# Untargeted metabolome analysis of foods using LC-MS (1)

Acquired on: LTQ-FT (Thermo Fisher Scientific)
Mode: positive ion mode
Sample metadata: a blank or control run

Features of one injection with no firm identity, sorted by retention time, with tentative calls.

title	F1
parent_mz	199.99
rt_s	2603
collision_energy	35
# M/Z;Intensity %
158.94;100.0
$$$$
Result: Reads as inorganic or metal-containing ion.

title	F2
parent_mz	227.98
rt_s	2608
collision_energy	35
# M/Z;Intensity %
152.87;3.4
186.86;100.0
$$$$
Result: Reads as inorganic or metal-containing ion.

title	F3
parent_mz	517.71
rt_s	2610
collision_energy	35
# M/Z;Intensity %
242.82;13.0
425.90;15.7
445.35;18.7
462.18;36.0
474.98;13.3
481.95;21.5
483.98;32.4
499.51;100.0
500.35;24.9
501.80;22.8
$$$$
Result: Reads as inorganic or metal-containing ion. The spectrum may be mixed.

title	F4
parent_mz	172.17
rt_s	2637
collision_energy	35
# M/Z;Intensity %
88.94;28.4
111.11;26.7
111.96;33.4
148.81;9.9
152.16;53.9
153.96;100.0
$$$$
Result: Ion formula probably C10H22NO+. The spectrum may be mixed.

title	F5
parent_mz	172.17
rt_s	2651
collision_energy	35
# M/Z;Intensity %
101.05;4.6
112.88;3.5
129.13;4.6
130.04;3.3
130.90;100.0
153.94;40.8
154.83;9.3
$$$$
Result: Ion formula probably C10H22NO+.

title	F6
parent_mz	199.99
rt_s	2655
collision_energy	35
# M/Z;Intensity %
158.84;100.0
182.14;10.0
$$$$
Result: Reads as inorganic or metal-containing ion.

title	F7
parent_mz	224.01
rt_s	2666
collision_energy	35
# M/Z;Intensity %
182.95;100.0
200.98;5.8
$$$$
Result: Reads as inorganic or metal-containing ion. The spectrum may be mixed.

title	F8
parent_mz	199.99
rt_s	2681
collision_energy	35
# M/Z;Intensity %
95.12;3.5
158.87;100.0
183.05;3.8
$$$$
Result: Reads as inorganic or metal-containing ion. The spectrum may be mixed.

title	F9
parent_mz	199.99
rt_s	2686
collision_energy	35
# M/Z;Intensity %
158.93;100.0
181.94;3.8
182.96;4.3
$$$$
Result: Reads as inorganic or metal-containing ion.

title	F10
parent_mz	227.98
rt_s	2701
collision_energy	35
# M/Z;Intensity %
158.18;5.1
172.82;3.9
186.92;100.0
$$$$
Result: Reads as inorganic or metal-containing ion.

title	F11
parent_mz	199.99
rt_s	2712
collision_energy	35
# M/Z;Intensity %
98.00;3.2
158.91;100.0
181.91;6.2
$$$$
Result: Reads as inorganic or metal-containing ion. The spectrum may be mixed.

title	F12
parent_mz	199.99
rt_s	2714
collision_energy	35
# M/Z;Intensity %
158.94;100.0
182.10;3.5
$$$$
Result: Reads as inorganic or metal-containing ion. The spectrum may be mixed.

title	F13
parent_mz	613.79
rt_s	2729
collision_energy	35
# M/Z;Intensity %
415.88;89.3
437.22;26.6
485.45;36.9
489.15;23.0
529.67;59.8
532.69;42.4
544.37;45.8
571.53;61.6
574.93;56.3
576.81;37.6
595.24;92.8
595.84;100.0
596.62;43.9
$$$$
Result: Reads as inorganic or metal-containing ion. The spectrum may be mixed.

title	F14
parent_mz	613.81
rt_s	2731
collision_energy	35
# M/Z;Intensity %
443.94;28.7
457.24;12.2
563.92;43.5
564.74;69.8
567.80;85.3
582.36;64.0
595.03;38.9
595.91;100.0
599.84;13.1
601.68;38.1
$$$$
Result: Reads as inorganic or metal-containing ion. The spectrum may be mixed.

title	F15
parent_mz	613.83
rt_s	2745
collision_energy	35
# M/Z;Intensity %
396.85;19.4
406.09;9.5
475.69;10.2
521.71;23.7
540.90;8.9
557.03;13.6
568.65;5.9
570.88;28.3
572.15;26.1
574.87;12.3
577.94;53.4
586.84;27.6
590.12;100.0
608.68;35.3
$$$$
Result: Reads as inorganic or metal-containing ion. The spectrum may be mixed.

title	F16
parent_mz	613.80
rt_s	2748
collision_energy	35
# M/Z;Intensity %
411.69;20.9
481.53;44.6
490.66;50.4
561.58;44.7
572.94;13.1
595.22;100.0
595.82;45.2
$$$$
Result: Reads as inorganic or metal-containing ion.

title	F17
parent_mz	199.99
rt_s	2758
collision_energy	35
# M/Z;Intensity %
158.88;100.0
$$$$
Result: Reads as inorganic or metal-containing ion.

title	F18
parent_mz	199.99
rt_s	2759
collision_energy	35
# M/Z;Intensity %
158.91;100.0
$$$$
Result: Reads as inorganic or metal-containing ion. The spectrum may be mixed.

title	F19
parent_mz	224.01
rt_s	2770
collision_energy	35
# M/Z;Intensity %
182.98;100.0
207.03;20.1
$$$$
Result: Reads as inorganic or metal-containing ion.
